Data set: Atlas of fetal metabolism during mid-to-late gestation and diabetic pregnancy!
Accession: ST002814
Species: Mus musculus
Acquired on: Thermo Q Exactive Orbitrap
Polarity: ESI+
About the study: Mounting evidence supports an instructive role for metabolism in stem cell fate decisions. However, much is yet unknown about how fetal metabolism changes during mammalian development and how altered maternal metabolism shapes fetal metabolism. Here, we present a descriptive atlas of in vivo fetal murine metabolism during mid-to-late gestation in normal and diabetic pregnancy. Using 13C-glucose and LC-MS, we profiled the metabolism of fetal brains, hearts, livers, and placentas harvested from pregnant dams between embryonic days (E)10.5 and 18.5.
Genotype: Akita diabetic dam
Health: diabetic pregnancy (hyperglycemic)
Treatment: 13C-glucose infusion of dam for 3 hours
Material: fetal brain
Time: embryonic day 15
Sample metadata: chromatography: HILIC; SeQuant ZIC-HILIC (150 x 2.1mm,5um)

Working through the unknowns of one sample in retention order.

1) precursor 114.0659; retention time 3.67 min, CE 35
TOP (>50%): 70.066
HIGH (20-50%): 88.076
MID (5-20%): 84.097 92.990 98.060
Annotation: Best ion formula, uncertain: C4H8N3O+.

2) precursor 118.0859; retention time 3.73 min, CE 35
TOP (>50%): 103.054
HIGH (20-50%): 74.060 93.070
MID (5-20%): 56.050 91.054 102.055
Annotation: Ion formula C5H12NO2+; adduct and structure open. Much of the strong signal is not assigned to this ion.

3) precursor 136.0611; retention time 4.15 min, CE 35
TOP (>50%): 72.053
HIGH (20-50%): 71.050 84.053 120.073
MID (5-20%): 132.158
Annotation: Best ion formula, uncertain: C5H6N5+. This scan alone may not settle the call. Much of the strong signal is not assigned to this ion.
